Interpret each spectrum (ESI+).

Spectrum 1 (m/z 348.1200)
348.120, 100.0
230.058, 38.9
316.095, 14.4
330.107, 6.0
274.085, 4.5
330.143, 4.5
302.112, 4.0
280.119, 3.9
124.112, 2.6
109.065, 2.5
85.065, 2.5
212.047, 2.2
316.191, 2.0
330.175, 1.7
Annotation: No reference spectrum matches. Tentative formulas, best first: C19H19NNaO4+, score 0.10. Mass differences fit CH4O to 316.095. Small ions: 124.112 C8H14N+, 109.065 C7H9O+, 85.065 C5H9O+. Elutes at 241 s.

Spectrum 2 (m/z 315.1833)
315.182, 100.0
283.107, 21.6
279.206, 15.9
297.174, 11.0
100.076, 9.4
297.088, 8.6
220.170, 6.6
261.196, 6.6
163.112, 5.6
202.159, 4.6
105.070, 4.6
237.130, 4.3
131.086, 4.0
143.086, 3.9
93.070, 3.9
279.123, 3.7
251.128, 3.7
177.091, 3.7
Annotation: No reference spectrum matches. Formula: undetermined. Mass differences fit H2O to 297.174, HCl to 279.206. Small ions: 163.112 C11H15O+, 143.086 C11H11+, 131.086 C10H11+, 105.070 C8H9+, 100.076 C5H10NO+, 93.070 C7H9+. Elutes at 254 s.

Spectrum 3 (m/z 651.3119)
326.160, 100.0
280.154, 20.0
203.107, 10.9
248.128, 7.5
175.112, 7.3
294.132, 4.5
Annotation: Ion C32H47N2O12+, likely [2M+H]+ of C16H23NO6; structure open. Likely class: Carboxylic acids and derivatives. This ion alone may not settle the call. Elutes at 263 s.
Peaks:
  m/z 326.160 C16H24NO6+
  m/z 280.154 C15H22NO4+
  m/z 248.128 C14H18NO3+
  m/z 203.107 C13H15O2+
  m/z 175.112 C12H15O+

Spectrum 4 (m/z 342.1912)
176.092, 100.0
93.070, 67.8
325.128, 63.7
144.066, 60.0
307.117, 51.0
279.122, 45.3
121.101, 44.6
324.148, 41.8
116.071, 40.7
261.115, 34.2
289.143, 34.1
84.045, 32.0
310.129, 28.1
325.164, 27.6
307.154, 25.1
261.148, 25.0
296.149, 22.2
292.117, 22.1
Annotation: Best ion formula, uncertain: C17H28NO6+. Elutes at 301 s.
Peaks:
  m/z 325.164 C17H25O6+
  m/z 307.154 C17H23O5+
  m/z 296.149 C15H22NO5+
  m/z 289.143 C17H21O4+
  m/z 279.122 C15H19O5+
  m/z 261.148 C16H21O3+
  m/z 176.092 C7H14NO4+
  m/z 121.101 C9H13+
  m/z 93.070 C7H9+

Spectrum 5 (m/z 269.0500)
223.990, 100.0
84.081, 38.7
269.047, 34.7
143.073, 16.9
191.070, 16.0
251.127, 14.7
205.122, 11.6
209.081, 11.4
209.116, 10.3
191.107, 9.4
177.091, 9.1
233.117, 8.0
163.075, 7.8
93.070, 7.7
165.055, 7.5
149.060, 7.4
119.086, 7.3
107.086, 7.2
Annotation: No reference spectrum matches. Formula: undetermined. Small ions: 119.086 C9H11+, 107.086 C8H11+, 93.070 C7H9+. Elutes at 318 s.

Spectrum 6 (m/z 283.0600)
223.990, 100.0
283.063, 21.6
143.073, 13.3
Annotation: Likely metal adduct ion. Elutes at 324 s.

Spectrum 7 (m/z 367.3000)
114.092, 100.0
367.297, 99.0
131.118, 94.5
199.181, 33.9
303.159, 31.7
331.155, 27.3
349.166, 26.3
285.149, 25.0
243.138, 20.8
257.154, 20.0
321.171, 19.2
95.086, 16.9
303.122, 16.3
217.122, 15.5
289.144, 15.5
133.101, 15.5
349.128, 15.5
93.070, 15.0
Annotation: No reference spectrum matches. Formula: undetermined. Small ions: 133.101 C10H13+, 131.118 C6H15N2O+, 114.092 C6H12NO+, 95.086 C7H11+, 93.070 C7H9+. Elutes at 347 s.

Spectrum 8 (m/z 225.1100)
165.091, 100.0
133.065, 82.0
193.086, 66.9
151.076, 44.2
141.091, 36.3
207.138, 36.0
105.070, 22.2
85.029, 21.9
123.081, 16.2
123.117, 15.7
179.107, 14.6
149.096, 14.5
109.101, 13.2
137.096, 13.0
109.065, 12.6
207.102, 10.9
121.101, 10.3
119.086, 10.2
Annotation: Best ion formula, uncertain: C10H18NaO4+. This spectrum alone may not be enough to confirm it. Elutes at 356 s.
Peaks:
  m/z 165.091 C10H13O2+
  m/z 151.076 C9H11O2+
  m/z 149.096 C10H13O+
  m/z 141.091 C8H13O2+
  m/z 137.096 C9H13O+
  m/z 133.065 C9H9O+
  m/z 123.117 C9H15+
  m/z 123.081 C8H11O+
  m/z 121.101 C9H13+
  m/z 119.086 C9H11+
  m/z 109.101 C8H13+
  m/z 109.065 C7H9O+
  m/z 105.070 C8H9+
  m/z 85.029 C4H5O2+

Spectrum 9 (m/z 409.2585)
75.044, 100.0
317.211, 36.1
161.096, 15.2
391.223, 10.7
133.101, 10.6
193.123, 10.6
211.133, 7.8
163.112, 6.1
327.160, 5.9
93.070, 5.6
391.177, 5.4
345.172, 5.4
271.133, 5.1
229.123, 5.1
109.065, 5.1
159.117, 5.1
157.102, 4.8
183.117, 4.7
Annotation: Best ion formula, uncertain: C23H37O6+. Elutes at 366 s.
Peaks:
  m/z 317.211 C20H29O3+
  m/z 211.133 C12H19O3+
  m/z 193.123 C12H17O2+
  m/z 183.117 C14H15+
  m/z 163.112 C11H15O+
  m/z 161.096 C11H13O+
  m/z 159.117 C12H15+
  m/z 157.102 C12H13+
  m/z 133.101 C10H13+
  m/z 109.065 C7H9O+
  m/z 93.070 C7H9+
  m/z 75.044 C3H7O2+

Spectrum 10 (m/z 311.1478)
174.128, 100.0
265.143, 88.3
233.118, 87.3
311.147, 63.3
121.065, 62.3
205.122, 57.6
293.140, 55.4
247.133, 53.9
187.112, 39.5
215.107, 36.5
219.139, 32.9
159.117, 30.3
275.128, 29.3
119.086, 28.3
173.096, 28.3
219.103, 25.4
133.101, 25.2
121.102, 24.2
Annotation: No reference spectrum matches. Formula: undetermined. Mass differences fit 2 H2O to 275.128, CH2O2 to 265.143, CH2O2 + H2O to 247.133. Small ions: 174.128 C12H16N+, 159.117 C12H15+, 133.101 C10H13+, 121.102 C9H13+, 121.065 C8H9O+, 119.086 C9H11+. Elutes at 378 s.

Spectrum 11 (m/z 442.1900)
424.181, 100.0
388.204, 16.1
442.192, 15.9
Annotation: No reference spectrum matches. Tentative formulas, best first: C23H34Cl2NO3+, score 0.11. Mass differences fit H2O to 424.181. Elutes at 388 s.

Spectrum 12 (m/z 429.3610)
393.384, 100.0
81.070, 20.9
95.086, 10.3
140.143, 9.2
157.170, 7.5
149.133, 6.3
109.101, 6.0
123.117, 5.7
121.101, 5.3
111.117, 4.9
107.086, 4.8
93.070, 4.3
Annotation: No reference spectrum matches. Formula: undetermined. Mass differences fit HCl to 393.384. Small ions: 157.170 C9H21N2+, 149.133 C11H17+, 140.143 C9H18N+, 123.117 C9H15+, 121.101 C9H13+, 109.101 C8H13+, 95.086 C7H11+, 81.070 C6H9+. Elutes at 459 s.

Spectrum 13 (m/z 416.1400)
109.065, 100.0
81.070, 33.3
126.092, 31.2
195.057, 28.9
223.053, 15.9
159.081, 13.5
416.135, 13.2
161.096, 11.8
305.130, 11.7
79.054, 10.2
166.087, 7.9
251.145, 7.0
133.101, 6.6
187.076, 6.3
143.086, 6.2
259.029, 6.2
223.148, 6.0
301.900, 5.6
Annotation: Best ion formula, uncertain: C20H28Cl2NO4+. Elutes at 532 s.
Peaks:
  m/z 416.135 precursor
  m/z 305.130 C18H22ClO2+
  m/z 259.029 C12H13Cl2O2+
  m/z 223.148 C17H19+
  m/z 223.053 C12H12ClO2+
  m/z 195.057 C11H12ClO+
  m/z 187.076 C12H11O2+
  m/z 166.087 C9H12NO2+
  m/z 161.096 C11H13O+
  m/z 159.081 C11H11O+
  m/z 143.086 C11H11+
  m/z 133.101 C10H13+
  m/z 126.092 C7H12NO+
  m/z 109.065 C7H9O+
  m/z 81.070 C6H9+
  m/z 79.054 C6H7+

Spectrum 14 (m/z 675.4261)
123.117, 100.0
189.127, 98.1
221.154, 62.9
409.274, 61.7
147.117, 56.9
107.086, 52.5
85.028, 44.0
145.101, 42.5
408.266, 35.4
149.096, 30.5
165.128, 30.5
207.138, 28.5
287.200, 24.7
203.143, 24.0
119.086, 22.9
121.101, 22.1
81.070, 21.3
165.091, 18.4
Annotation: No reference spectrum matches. Tentative formulas, best first: C42H59O7+, score 0.60. If right, neutral C42H58O7, [M+H]+. Assuming C42H59O7+: peaks explained: 409.274 C27H37O3+, 287.200 C19H27O2+, 221.154 C14H21O2+, 207.138 C13H19O2+, 203.143 C14H19O+, 189.127 C13H17O+, 165.128 C11H17O+, 165.091 C10H13O2+, 149.096 C10H13O+, 147.117 C11H15+, 123.117 C9H15+, 121.101 C9H13+, 119.086 C9H11+, 107.086 C8H11+, 85.028 C4H5O2+, 81.070 C6H9+. Elutes at 540 s.

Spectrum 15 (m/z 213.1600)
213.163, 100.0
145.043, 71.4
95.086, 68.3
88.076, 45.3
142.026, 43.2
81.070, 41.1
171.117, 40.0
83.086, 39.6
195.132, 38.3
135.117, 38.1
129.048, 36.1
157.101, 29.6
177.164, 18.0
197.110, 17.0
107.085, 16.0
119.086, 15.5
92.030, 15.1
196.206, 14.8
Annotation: Best ion formula, uncertain: C11H21N2O2+. This spectrum alone may not be enough to confirm it. Elutes at 555 s.

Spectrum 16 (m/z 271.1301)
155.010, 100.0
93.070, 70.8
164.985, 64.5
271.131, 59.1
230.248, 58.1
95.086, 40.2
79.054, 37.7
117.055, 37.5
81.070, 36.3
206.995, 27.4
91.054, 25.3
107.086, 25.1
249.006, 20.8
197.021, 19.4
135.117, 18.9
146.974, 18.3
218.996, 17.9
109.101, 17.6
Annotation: Best ion formula, uncertain: C15H20NaO3+. Elutes at 570 s.
Peaks:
  m/z 271.131 precursor
  m/z 135.117 C10H15+
  m/z 117.055 C5H9O3+
  m/z 109.101 C8H13+
  m/z 107.086 C8H11+
  m/z 95.086 C7H11+
  m/z 93.070 C7H9+
  m/z 91.054 C7H7+
  m/z 81.070 C6H9+
  m/z 79.054 C6H7+

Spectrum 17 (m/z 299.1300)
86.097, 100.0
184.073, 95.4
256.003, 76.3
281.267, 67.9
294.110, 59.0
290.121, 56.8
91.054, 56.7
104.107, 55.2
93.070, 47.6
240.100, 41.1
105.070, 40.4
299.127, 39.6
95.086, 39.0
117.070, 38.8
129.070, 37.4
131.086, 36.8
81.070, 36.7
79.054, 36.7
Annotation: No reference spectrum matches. Formula: undetermined. Small ions: 131.086 C10H11+, 129.070 C10H9+, 117.070 C9H9+, 105.070 C8H9+, 95.086 C7H11+, 93.070 C7H9+, 91.054 C7H7+, 86.097 C5H12N+, 81.070 C6H9+, 79.054 C6H7+. Possible markers: 91.054 (benzyl or tropylium). Elutes at 586 s.

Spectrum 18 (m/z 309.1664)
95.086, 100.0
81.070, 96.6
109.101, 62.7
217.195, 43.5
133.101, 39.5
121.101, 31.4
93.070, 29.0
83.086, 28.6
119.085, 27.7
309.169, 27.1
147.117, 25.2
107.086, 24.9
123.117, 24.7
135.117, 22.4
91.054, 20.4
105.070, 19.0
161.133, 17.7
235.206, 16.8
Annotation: Best ion formula, uncertain: C15H26NaO5+. This ion alone may not settle the call. Elutes at 592 s.
Peaks:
  m/z 309.169 precursor
  m/z 161.133 C12H17+
  m/z 147.117 C11H15+
  m/z 135.117 C10H15+
  m/z 133.101 C10H13+
  m/z 123.117 C9H15+
  m/z 121.101 C9H13+
  m/z 119.085 C9H11+
  m/z 109.101 C8H13+
  m/z 107.086 C8H11+
  m/z 105.070 C8H9+
  m/z 95.086 C7H11+
  m/z 93.070 C7H9+
  m/z 91.054 C7H7+
  m/z 83.086 C6H11+
  m/z 81.070 C6H9+

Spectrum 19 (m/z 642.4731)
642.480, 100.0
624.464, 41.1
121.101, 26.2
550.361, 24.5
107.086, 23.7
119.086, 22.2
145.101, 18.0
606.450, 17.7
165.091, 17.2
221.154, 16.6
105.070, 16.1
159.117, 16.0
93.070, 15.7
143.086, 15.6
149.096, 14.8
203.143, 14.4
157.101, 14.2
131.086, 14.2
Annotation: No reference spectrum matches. Formula: undetermined. Mass differences fit H2O to 624.464. Small ions: 165.091 C10H13O2+, 159.117 C12H15+, 157.101 C12H13+, 149.096 C10H13O+, 143.086 C11H11+, 131.086 C10H11+, 121.101 C9H13+, 119.086 C9H11+, 107.086 C8H11+, 105.070 C8H9+, 93.070 C7H9+. Elutes at 618 s.

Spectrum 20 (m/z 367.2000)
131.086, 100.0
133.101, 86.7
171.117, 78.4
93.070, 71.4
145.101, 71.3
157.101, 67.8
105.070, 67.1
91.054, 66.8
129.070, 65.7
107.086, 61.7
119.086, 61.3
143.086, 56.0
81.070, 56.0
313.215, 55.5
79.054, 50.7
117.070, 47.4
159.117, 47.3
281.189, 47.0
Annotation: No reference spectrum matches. Tentative formulas, best first: C22H27N2O3+, score 0.10. Small ions: 171.117 C13H15+, 159.117 C12H15+, 157.101 C12H13+, 143.086 C11H11+, 133.101 C10H13+, 131.086 C10H11+, 129.070 C10H9+, 119.086 C9H11+, 117.070 C9H9+, 107.086 C8H11+, 105.070 C8H9+, 93.070 C7H9+, 91.054 C7H7+, 81.070 C6H9+, 79.054 C6H7+. Possible markers: 91.054 (benzyl or tropylium). Elutes at 623 s.

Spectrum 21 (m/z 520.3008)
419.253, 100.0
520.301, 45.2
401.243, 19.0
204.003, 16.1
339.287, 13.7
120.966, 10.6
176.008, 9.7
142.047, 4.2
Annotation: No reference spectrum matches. Tentative formulas, best first: C23H48NNaO8P+, score 0.81. If right, neutral C23H48NO8P, [M+Na]+. Assuming C23H48NNaO8P+: fragments: 419.253 C19H41NaO6P+, 401.243 C19H39NaO5P+, 339.287 C19H40NaO3+, 204.003 C4H8NNaO5P+, 176.008 C3H8NNaO4P+, 142.047 C4H9NNaO3+. Elutes at 624 s.

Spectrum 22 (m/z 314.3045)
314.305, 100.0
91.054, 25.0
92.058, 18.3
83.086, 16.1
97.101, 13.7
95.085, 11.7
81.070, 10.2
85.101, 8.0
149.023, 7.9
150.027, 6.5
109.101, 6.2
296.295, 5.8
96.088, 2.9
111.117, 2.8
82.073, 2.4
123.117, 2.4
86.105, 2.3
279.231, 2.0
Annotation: Ion C19H40NO2+, likely [M+H]+ of C19H39NO2; structure open. Elutes at 629 s.
Peaks:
  m/z 314.305 precursor
  m/z 296.295 C19H38NO+
  m/z 123.117 C9H15+
  m/z 111.117 C8H15+
  m/z 109.101 C8H13+
  m/z 97.101 C7H13+
  m/z 95.085 C7H11+
  m/z 91.054 C7H7+
  m/z 85.101 C6H13+
  m/z 83.086 C6H11+
  m/z 81.070 C6H9+

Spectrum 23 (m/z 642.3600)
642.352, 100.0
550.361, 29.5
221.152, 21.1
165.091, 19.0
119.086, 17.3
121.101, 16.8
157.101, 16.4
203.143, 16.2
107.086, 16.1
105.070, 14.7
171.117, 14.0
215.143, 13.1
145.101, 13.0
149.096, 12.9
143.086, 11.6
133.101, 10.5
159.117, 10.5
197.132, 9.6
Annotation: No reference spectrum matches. Formula: undetermined. Small ions: 171.117 C13H15+, 159.117 C12H15+, 157.101 C12H13+, 149.096 C10H13O+, 143.086 C11H11+, 133.101 C10H13+, 121.101 C9H13+, 119.086 C9H11+, 107.086 C8H11+, 105.070 C8H9+. Elutes at 631 s.

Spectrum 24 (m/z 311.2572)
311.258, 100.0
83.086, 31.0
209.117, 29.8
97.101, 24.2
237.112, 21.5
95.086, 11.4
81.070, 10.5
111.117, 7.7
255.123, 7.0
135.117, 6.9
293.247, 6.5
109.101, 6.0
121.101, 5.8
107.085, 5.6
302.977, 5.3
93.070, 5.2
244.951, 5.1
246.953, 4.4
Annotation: Composition C19H35O3+; not identified further. Elutes at 643 s.
Peaks:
  m/z 311.258 precursor
  m/z 293.247 C19H33O2+
  m/z 135.117 C10H15+
  m/z 121.101 C9H13+
  m/z 111.117 C8H15+
  m/z 109.101 C8H13+
  m/z 107.085 C8H11+
  m/z 97.101 C7H13+
  m/z 95.086 C7H11+
  m/z 93.070 C7H9+
  m/z 83.086 C6H11+
  m/z 81.070 C6H9+

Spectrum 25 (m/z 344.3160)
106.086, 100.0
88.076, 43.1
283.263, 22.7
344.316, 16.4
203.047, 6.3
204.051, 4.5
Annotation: [M+H]+ of C20H41NO3; probably N,N-bis(2-hydroxyethyl)hexadecanamide, CCCCCCCCCCCCCCCC(=O)N(CCO)CCO or a near isomer. Likely class: Fatty Acyls. Elutes at 654 s.
Peaks:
  m/z 344.316 precursor
  m/z 283.263 C18H35O2+
  m/z 106.086 C4H12NO2+
  m/z 88.076 C4H10NO+
Chance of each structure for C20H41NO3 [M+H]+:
  N,N-bis(2-hydroxyethyl)hexadecanamide, CCCCCCCCCCCCCCCC(=O)N(CCO)CCO (0.78)
  not listed (0.22)

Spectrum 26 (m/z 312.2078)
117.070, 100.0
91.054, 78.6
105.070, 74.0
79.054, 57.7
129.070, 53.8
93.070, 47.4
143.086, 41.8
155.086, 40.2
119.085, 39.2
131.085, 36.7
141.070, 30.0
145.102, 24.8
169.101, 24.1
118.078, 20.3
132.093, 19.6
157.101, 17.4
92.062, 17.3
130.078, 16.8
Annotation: Best ion formula, uncertain: C19H26N3O+. Elutes at 670 s.
Peaks:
  m/z 169.101 C13H13+
  m/z 157.101 C12H13+
  m/z 155.086 C12H11+
  m/z 143.086 C11H11+
  m/z 141.070 C11H9+
  m/z 132.093 C10H12+•
  m/z 131.085 C10H11+
  m/z 130.078 C10H10+•
  m/z 129.070 C10H9+
  m/z 119.085 C9H11+
  m/z 118.078 C9H10+•
  m/z 117.070 C9H9+
  m/z 105.070 C8H9+
  m/z 93.070 C7H9+
  m/z 92.062 C7H8+•
  m/z 91.054 C7H7+
  m/z 79.054 C6H7+

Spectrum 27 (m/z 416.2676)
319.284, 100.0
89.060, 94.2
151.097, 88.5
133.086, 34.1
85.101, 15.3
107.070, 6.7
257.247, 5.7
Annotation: [M+NH4]+ of C18H38O7S; probably 2-[2-(2-dodecoxyethoxy)ethoxy]ethyl hydrogen sulfate, CCCCCCCCCCCCOCCOCCOCCOS(=O)(=O)O or a near isomer. Likely class: Organic sulfuric acids and derivatives. Elutes at 731 s.
Peaks:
  m/z 319.284 C18H39O4+
  m/z 257.247 C16H33O2+
  m/z 151.097 C6H15O4+
  m/z 133.086 C6H13O3+
  m/z 107.070 C4H11O3+
  m/z 89.060 C4H9O2+
  m/z 85.101 C6H13+
Chance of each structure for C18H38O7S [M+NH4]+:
  2-[2-(2-dodecoxyethoxy)ethoxy]ethyl hydrogen sulfate, CCCCCCCCCCCCOCCOCCOCCOS(=O)(=O)O (0.70)
  not listed (0.30)

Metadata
Source given for the study: environmental samples
Mass spectrometer: Q Exactive
Material: seawater dissolved organic matter
Method: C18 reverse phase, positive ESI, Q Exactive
Latitude and longitude as deposited: 34.85 N, 121.55 W
Extract: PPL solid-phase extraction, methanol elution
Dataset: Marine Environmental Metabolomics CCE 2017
